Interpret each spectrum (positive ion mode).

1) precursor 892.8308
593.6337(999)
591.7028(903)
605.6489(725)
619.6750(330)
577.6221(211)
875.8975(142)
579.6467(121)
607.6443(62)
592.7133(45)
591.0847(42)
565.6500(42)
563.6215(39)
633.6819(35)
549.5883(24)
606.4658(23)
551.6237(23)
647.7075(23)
Composition C56H110NO6+; not identified further. A better scan would help confirm this. RT 29.2 min.

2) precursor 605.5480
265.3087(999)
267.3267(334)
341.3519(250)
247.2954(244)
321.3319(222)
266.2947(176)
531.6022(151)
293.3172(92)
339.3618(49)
Tentative composition C39H73O4+. A better scan would help confirm this. RT 28.8 min.

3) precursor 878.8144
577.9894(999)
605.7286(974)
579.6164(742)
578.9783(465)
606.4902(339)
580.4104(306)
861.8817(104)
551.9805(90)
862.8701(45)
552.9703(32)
Tentative composition C55H108NO6+. Some main peaks are unassigned, so the spectrum may be mixed. RT 28.8 min.

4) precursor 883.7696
599.5859(999)
627.6058(994)
601.5752(778) = C37H77O5+
605.6250(94)
600.7283(86)
579.5858(86) = C42H75+
577.6028(79)
628.5665(59)
602.5291(48)
Composition C55H104NaO6+; not identified further. A better scan would help confirm this. RT 28.8 min.

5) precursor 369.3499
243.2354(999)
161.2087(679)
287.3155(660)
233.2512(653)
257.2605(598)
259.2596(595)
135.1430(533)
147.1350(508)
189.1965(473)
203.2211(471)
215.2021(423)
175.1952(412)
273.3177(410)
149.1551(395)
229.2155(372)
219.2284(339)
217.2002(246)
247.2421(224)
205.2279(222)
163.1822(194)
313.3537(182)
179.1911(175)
Composition C27H45+; not identified further. A better scan would help confirm this. Some main peaks are unassigned, so the spectrum may be mixed. RT 28.7 min.

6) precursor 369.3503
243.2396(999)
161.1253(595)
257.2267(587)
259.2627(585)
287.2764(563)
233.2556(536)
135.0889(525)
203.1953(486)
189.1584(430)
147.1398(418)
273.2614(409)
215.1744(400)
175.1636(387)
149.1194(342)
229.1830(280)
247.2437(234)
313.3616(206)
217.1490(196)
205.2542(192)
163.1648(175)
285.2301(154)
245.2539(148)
Tentative composition C27H45+. A better scan would help confirm this. Some main peaks are unassigned, so the spectrum may be mixed. RT 29.0 min.

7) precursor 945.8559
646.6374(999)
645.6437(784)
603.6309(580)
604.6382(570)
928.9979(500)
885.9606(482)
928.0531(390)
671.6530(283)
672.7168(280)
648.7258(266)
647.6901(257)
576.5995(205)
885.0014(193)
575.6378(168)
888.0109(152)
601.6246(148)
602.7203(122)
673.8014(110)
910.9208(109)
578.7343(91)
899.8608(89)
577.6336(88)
Tentative composition C59H113N2O6+. This ion alone may not settle the call. RT 28.9 min.

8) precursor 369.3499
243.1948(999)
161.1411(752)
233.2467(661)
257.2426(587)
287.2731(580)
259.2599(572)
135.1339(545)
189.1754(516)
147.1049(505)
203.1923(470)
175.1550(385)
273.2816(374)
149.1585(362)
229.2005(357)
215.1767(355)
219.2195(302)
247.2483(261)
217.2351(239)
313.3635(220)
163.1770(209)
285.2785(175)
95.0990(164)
Tentative composition C27H45+. A better scan would help confirm this. Some main peaks are unassigned, so the spectrum may be mixed. RT 28.9 min.

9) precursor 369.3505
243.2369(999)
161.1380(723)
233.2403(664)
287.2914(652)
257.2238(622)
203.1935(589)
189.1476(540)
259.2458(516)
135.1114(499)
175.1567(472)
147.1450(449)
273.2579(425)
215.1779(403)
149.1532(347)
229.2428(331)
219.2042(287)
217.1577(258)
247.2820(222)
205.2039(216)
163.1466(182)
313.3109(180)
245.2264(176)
Tentative composition C27H45+. A better scan would help confirm this. Some main peaks are unassigned, so the spectrum may be mixed. RT 29.2 min.

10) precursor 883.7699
599.5406(999) = C40H71O3+
627.5814(951)
601.5526(897)
600.5253(104)
602.5330(91)
628.5831(87)
579.5591(78)
605.5833(78)
577.5455(74)
C55H104NaO6+; most likely C55H104O6 as [M+Na]+. No structure assigned. Class: Glycerolipids. A better scan would help confirm this. RT 28.9 min.

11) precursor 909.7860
625.5927(999) = C43H77O2+
627.6140(917)
629.6213(227)
626.6191(177)
628.6038(136)
653.6089(125) = C41H81O5+
605.6621(68)
603.7118(67)
607.6559(59)
597.6064(57)
608.6725(55)
599.5653(53)
Tentative composition C59H105O6+. RT 29.1 min.

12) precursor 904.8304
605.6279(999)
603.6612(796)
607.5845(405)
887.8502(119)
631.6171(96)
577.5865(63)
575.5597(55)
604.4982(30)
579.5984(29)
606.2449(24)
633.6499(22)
Composition C57H110NO6+; not identified further. A better scan would help confirm this. RT 29.1 min.

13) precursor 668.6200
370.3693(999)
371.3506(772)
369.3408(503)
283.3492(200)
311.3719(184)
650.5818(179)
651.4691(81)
Tentative composition C41H82NO5+. A better scan would help confirm this. RT 28.7 min.

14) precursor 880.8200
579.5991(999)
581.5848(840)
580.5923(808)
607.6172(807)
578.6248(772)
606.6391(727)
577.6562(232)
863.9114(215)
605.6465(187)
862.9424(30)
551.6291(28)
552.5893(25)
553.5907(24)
Tentative composition C55H108NO6+. What was isolated is the M+2 isotope of that ion. RT 28.8 min.

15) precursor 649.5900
649.5910(999) = C45H77O2+ (precursor)
361.3097(138) = C24H41O2+
373.3095(127) = C25H41O2+
333.2783(110) = C22H37O2+
319.2626(103) = C21H35O2+
95.0852(99) = C7H11+
321.2784(86) = C21H37O2+
109.1009(85) = C8H13+
387.3256(82) = C26H43O2+
347.2939(81) = C23H39O2+
441.3725(76) = C30H49O2+
135.1167(64) = C10H15+
149.1323(63) = C11H17+
341.3195(58) = C25H41+
123.1166(57) = C9H15+
327.3041(53) = C24H39+
301.2884(52) = C22H37+
121.1010(49) = C9H13+
329.3198(48) = C24H41+
313.2887(45) = C23H37+
163.1480(44) = C12H19+
315.3039(39) = C23H39+
A weak lead: CE 18:2, C45H76O2, [M+H]+. RT 28.7 min.

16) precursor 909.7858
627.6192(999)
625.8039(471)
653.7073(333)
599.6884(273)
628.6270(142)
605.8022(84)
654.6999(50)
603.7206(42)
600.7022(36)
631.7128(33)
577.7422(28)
Composition C57H106NaO6+; not identified further. A better scan would help confirm this. RT 28.8 min.

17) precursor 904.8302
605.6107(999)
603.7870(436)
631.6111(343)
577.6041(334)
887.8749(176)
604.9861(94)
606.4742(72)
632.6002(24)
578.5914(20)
Tentative composition C57H110NO6+. A better scan would help confirm this. RT 28.8 min.

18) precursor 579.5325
579.5330(999) = C37H71O4+ (precursor)
95.0852(355) = C7H11+
109.1009(267) = C8H13+
97.1008(163) = C7H13+
123.1166(160) = C9H15+
239.2367(116) = C16H31O+
137.1323(77) = C10H17+
111.1166(71) = C8H15+
267.2681(59) = C18H35O+
151.1480(34) = C11H19+
121.1009(33) = C9H13+
135.1168(28) = C10H15+
221.2262(27) = C16H29+
125.1322(24) = C9H17+
266.2560(24)
165.1635(24) = C12H21+
265.2527(21) = C18H33O+
249.2576(19) = C18H33+
96.0886(17)
149.1325(14) = C11H17+
240.2398(14)
110.1043(14)
Tentative composition C37H71O4+. RT 29.0 min.

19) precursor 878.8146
579.5958(999)
577.6445(528)
605.5865(477) = C40H77O3+
861.9127(68)
607.6497(53)
578.5850(41) = C38H76NO2+
551.6395(31)
878.8134(30) = C55H108NO6+ (precursor)
580.3474(24)
Composition C55H108NO6+; not identified further. Class: Glycerolipids. A better scan would help confirm this. RT 29.1 min.

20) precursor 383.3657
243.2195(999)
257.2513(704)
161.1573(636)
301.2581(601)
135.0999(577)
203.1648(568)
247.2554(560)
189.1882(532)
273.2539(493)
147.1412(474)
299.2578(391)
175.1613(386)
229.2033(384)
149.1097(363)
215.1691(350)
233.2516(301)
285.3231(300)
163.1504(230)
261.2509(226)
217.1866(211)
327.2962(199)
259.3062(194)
Composition C28H47+; not identified further. A better scan would help confirm this. Some main peaks are unassigned, so the spectrum may be mixed. RT 29.0 min.

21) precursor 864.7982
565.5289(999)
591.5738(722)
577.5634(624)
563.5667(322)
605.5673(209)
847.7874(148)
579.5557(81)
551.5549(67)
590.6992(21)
Tentative composition C54H106NO6+. A better scan would help confirm this. RT 28.6 min.

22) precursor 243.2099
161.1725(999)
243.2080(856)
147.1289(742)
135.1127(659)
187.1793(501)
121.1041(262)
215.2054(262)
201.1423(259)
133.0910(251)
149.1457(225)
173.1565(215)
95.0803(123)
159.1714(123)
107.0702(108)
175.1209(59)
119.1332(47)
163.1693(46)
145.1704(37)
Unknown. RT 28.6 min.

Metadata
Species: Homo sapiens
Instrument: LTQ Velos ETD
Preparation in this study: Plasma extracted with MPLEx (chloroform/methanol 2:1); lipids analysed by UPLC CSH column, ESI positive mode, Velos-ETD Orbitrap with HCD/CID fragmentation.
Material: blood plasma
Method: LC-MS/MS lipidomics, positive mode
Study: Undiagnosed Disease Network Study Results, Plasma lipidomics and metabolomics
